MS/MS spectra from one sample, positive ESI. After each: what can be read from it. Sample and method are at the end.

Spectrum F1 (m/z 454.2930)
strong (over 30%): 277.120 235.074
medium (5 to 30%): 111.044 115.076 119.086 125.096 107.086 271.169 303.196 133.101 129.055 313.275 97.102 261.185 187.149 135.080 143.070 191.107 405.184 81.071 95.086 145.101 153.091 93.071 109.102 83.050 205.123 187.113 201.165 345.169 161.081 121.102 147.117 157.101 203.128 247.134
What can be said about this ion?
Ion formula C21H45NO7P+; adduct and structure open. Likely class: Glycerophospholipids. This scan alone may not settle the call. tR 613 s.
Assigned peaks: m/z 81.071 C6H9+; m/z 83.050 C5H7O+; m/z 93.071 C7H9+; m/z 95.086 C7H11+; m/z 97.102 C7H13+; m/z 107.086 C8H11+; m/z 109.102 C8H13+; m/z 111.044 C6H7O2+; m/z 115.076 C6H11O2+; m/z 119.086 C9H11+; m/z 121.102 C9H13+; m/z 125.096 C8H13O+; m/z 129.055 C6H9O3+; m/z 133.101 C10H13+; m/z 135.080 C9H11O+; m/z 143.070 C7H11O3+; m/z 145.101 C11H13+; m/z 147.117 C11H15+; m/z 153.091 C9H13O2+; m/z 157.101 C12H13+; m/z 161.081 C7H13O4+; m/z 187.113 C13H15O+; m/z 187.149 C14H19+; m/z 191.107 C12H15O2+; m/z 201.165 C15H21+; m/z 203.128 C10H19O4+; m/z 205.123 C13H17O2+; m/z 235.074 C9H16O5P+; m/z 247.134 C15H19O3+; m/z 303.196 C19H27O3+; m/z 313.275 C19H37O3+

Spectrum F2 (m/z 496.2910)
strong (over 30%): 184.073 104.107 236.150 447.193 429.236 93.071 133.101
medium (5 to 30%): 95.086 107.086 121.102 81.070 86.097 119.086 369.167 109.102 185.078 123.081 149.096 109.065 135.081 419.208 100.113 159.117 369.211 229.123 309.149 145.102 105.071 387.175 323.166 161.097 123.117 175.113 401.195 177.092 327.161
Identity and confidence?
Candidate ion formulas, none certain: C26H42NO8+, score 0.67. Assuming C26H42NO8+: fragment formulas: 419.208 C23H31O7+, 236.150 C10H22NO5+, 229.123 C15H17O2+, 177.092 C11H13O2+, 175.113 C12H15O+, 161.097 C11H13O+, 159.117 C12H15+, 149.096 C10H13O+, 145.102 C11H13+, 135.081 C9H11O+, 133.101 C10H13+, 123.117 C9H15+, 123.081 C8H11O+, 121.102 C9H13+, 119.086 C9H11+, 109.102 C8H13+, 109.065 C7H9O+, 107.086 C8H11+, 105.071 C8H9+, 104.107 C5H14NO+, 100.113 C6H14N+, 95.086 C7H11+, 93.071 C7H9+, 86.097 C5H12N+, 81.070 C6H9+. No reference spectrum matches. tR 592 s.

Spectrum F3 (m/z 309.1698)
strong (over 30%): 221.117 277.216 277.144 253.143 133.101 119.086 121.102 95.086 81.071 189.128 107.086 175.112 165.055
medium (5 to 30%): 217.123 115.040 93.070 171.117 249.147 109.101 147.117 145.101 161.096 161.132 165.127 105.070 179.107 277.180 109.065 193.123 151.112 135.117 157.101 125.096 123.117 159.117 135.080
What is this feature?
Ion formula C17H25O5+; adduct and structure open. tR 604 s.
Assigned peaks: m/z 81.071 C6H9+; m/z 93.070 C7H9+; m/z 95.086 C7H11+; m/z 105.070 C8H9+; m/z 107.086 C8H11+; m/z 109.065 C7H9O+; m/z 109.101 C8H13+; m/z 115.040 C5H7O3+; m/z 119.086 C9H11+; m/z 121.102 C9H13+; m/z 123.117 C9H15+; m/z 125.096 C8H13O+; m/z 133.101 C10H13+; m/z 135.080 C9H11O+; m/z 135.117 C10H15+; m/z 145.101 C11H13+; m/z 147.117 C11H15+; m/z 151.112 C10H15O+; m/z 157.101 C12H13+; m/z 159.117 C12H15+; m/z 161.096 C11H13O+; m/z 161.132 C12H17+; m/z 165.055 C9H9O3+; m/z 165.127 C11H17O+; m/z 171.117 C13H15+; m/z 175.112 C12H15O+; m/z 179.107 C11H15O2+; m/z 189.128 C13H17O+; m/z 193.123 C12H17O2+; m/z 217.123 C14H17O2+; m/z 277.144 C16H21O4+

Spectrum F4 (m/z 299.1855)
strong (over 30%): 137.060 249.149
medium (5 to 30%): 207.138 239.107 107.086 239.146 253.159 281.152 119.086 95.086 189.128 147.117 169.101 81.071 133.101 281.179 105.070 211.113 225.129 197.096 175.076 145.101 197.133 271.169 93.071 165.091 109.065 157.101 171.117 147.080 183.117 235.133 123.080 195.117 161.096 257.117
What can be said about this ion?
Ion C16H27O5+, likely [M+H]+ of C16H26O5; structure open. tR 573 s.
Assigned peaks: m/z 81.071 C6H9+; m/z 93.071 C7H9+; m/z 95.086 C7H11+; m/z 105.070 C8H9+; m/z 107.086 C8H11+; m/z 109.065 C7H9O+; m/z 119.086 C9H11+; m/z 123.080 C8H11O+; m/z 133.101 C10H13+; m/z 137.060 C8H9O2+; m/z 145.101 C11H13+; m/z 147.080 C10H11O+; m/z 147.117 C11H15+; m/z 157.101 C12H13+; m/z 161.096 C11H13O+; m/z 165.091 C10H13O2+; m/z 169.101 C13H13+; m/z 171.117 C13H15+; m/z 183.117 C14H15+; m/z 189.128 C13H17O+; m/z 195.117 C15H15+; m/z 197.096 C14H13O+; m/z 197.133 C15H17+; m/z 207.138 C13H19O2+; m/z 211.113 C15H15O+; m/z 235.133 C14H19O3+; m/z 249.149 C15H21O3+

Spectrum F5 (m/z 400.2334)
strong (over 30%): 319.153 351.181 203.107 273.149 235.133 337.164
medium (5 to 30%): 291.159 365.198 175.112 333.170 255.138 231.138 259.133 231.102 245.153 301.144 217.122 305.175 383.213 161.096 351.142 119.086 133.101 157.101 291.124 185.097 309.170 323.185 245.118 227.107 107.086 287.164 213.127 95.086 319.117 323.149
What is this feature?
Ion C20H34NO7+, likely [M+NH4]+ of C20H30O7; structure open. tR 568 s.
Assigned peaks: m/z 95.086 C7H11+; m/z 107.086 C8H11+; m/z 119.086 C9H11+; m/z 133.101 C10H13+; m/z 157.101 C12H13+; m/z 161.096 C11H13O+; m/z 175.112 C12H15O+; m/z 185.097 C13H13O+; m/z 203.107 C13H15O2+; m/z 213.127 C15H17O+; m/z 217.122 C14H17O2+; m/z 255.138 C17H19O2+; m/z 273.149 C17H21O3+; m/z 301.144 C18H21O4+; m/z 305.175 C18H25O4+; m/z 309.170 C17H25O5+; m/z 323.149 C17H23O6+; m/z 351.181 C19H27O6+; m/z 365.198 C20H29O6+

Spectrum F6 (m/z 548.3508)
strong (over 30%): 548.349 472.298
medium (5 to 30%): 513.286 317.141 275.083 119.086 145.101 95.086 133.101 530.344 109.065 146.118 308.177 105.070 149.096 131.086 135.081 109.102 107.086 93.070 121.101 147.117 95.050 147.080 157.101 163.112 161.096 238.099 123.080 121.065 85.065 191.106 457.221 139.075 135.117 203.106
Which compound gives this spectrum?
Low-mass fragments fit 163.112 C11H15O+, 147.117 C11H15+, 135.117 C10H15+, 135.081 C9H11O+, 133.101 C10H13+, 131.086 C10H11+, 121.101 C9H13+, 121.065 C8H9O+, 119.086 C9H11+, 109.102 C8H13+, 109.065 C7H9O+, 107.086 C8H11+, 105.070 C8H9+, 95.086 C7H11+, 95.050 C6H7O+, 93.070 C7H9+, 85.065 C5H9O+. Formula: undetermined. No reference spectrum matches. tR 610 s.

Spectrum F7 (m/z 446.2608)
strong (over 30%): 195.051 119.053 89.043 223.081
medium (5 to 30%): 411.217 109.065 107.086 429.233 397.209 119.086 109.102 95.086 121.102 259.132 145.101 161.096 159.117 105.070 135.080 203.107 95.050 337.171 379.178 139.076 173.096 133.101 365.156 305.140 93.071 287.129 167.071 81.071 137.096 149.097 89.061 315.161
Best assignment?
Low-mass fragments fit 159.117 C12H15+, 149.097 C10H13O+, 145.101 C11H13+, 137.096 C9H13O+, 133.101 C10H13+, 121.102 C9H13+, 119.086 C9H11+, 109.102 C8H13+, 109.065 C7H9O+, 107.086 C8H11+, 105.070 C8H9+, 95.086 C7H11+, 95.050 C6H7O+, 93.071 C7H9+, 89.061 C4H9O2+, 81.071 C6H9+. Formula: undetermined. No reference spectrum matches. tR 583 s.

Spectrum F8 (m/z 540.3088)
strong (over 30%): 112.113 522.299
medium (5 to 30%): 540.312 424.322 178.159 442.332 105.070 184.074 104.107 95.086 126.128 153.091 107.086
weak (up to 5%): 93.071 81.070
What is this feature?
Candidate ion formulas, none certain: C28H47NO7P+, score 0.79; C33H43NNaO4+, score 0.12. If right, neutral C28H46NO7P, [M+H]+. Assuming C28H47NO7P+: main product ions: 522.299 C28H45NO6P+, 442.332 C28H44NO3+, 184.074 C5H15NO4P+, 178.159 C12H20N+, 153.091 C9H13O2+, 126.128 C8H16N+, 112.113 C7H14N+, 107.086 C8H11+, 105.070 C8H9+, 104.107 C5H14NO+, 95.086 C7H11+, 93.071 C7H9+, 81.070 C6H9+. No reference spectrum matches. tR 591 s.

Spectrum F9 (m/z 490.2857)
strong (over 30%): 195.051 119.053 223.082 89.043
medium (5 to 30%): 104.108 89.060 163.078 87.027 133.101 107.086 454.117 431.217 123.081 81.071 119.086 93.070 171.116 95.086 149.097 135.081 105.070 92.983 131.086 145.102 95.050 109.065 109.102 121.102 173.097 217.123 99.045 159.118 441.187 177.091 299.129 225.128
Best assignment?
Low-mass fragments fit 159.118 C12H15+, 149.097 C10H13O+, 145.102 C11H13+, 135.081 C9H11O+, 133.101 C10H13+, 131.086 C10H11+, 123.081 C8H11O+, 121.102 C9H13+, 119.086 C9H11+, 109.102 C8H13+, 109.065 C7H9O+, 107.086 C8H11+, 105.070 C8H9+, 104.108 C5H14NO+, 99.045 C5H7O2+, 95.086 C7H11+, 95.050 C6H7O+, 93.070 C7H9+, 89.060 C4H9O2+, 81.071 C6H9+. Often a marker: 104.108 (choline); isomers are possible. Formula: undetermined. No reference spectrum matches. tR 580 s.

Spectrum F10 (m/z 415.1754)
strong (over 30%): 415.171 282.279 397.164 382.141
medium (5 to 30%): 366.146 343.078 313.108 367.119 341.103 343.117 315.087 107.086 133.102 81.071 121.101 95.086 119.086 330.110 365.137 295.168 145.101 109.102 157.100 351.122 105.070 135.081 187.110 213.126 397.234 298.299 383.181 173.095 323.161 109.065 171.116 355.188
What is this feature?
Low-mass fragments fit 135.081 C9H11O+, 133.102 C10H13+, 121.101 C9H13+, 119.086 C9H11+, 109.102 C8H13+, 109.065 C7H9O+, 107.086 C8H11+, 105.070 C8H9+, 95.086 C7H11+, 81.071 C6H9+. Formula: undetermined. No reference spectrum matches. tR 617 s.

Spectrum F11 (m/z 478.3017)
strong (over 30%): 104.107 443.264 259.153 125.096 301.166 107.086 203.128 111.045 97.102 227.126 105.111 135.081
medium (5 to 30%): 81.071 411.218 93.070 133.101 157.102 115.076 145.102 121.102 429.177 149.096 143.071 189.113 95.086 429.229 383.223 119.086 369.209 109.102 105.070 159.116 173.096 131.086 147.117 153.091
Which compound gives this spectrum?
Tentative composition C23H44NO9+. tR 604 s.
Assigned peaks: m/z 81.071 C6H9+; m/z 93.070 C7H9+; m/z 95.086 C7H11+; m/z 97.102 C7H13+; m/z 104.107 C5H14NO+; m/z 105.070 C8H9+; m/z 107.086 C8H11+; m/z 109.102 C8H13+; m/z 111.045 C6H7O2+; m/z 115.076 C6H11O2+; m/z 119.086 C9H11+; m/z 121.102 C9H13+; m/z 125.096 C8H13O+; m/z 131.086 C10H11+; m/z 133.101 C10H13+; m/z 135.081 C9H11O+; m/z 143.071 C7H11O3+; m/z 145.102 C11H13+; m/z 147.117 C11H15+; m/z 149.096 C10H13O+; m/z 153.091 C9H13O2+; m/z 157.102 C12H13+; m/z 159.116 C12H15+; m/z 173.096 C12H13O+; m/z 189.113 C9H17O4+; m/z 203.128 C10H19O4+; m/z 301.166 C15H25O6+; m/z 443.264 C23H39O8+

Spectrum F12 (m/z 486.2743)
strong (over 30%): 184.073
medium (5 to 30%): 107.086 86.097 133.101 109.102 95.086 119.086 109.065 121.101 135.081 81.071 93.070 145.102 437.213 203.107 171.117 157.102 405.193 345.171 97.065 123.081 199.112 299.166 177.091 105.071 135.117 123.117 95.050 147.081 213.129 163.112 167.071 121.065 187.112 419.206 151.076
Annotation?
Low-mass fragments fit 171.117 C13H15+, 163.112 C11H15O+, 157.102 C12H13+, 151.076 C9H11O2+, 145.102 C11H13+, 135.117 C10H15+, 135.081 C9H11O+, 133.101 C10H13+, 123.117 C9H15+, 123.081 C8H11O+, 121.101 C9H13+, 121.065 C8H9O+, 119.086 C9H11+, 109.102 C8H13+, 109.065 C7H9O+, 107.086 C8H11+, 105.071 C8H9+, 97.065 C6H9O+, 95.086 C7H11+, 95.050 C6H7O+, 93.070 C7H9+, 86.097 C5H12N+. Formula: undetermined. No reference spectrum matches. tR 609 s.

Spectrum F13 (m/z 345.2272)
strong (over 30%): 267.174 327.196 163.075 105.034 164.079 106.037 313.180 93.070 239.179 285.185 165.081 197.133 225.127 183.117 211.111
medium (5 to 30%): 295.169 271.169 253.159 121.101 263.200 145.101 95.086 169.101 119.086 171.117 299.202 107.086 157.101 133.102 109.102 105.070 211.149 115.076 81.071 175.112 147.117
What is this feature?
Tentative composition C18H33O6+. Another ion of the same compound would help confirm this. tR 626 s.

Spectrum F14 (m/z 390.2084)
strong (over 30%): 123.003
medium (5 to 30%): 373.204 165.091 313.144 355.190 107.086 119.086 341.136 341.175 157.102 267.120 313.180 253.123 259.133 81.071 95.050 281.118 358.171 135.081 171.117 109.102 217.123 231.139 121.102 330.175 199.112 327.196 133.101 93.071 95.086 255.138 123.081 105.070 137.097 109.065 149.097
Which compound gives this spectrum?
Low-mass fragments fit 171.117 C13H15+, 157.102 C12H13+, 149.097 C10H13O+, 137.097 C9H13O+, 135.081 C9H11O+, 133.101 C10H13+, 123.081 C8H11O+, 121.102 C9H13+, 119.086 C9H11+, 109.102 C8H13+, 109.065 C7H9O+, 107.086 C8H11+, 105.070 C8H9+, 95.086 C7H11+, 95.050 C6H7O+, 93.071 C7H9+, 81.071 C6H9+. Formula: undetermined. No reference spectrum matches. tR 586 s.

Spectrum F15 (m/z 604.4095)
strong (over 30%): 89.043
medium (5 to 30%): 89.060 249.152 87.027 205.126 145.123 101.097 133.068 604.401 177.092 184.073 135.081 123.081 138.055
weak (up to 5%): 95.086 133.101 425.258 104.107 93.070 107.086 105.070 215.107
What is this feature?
Low-mass fragments fit 145.123 C8H17O2+, 138.055 C7H8NO2+, 135.081 C9H11O+, 123.081 C8H11O+, 101.097 C6H13O+, 89.060 C4H9O2+. Often a marker: 89.060 (polyethylene glycol unit); isomers are possible. Formula: undetermined. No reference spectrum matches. tR 604 s.

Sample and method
Source given for the study: environmental samples
MS platform: Q Exactive
Study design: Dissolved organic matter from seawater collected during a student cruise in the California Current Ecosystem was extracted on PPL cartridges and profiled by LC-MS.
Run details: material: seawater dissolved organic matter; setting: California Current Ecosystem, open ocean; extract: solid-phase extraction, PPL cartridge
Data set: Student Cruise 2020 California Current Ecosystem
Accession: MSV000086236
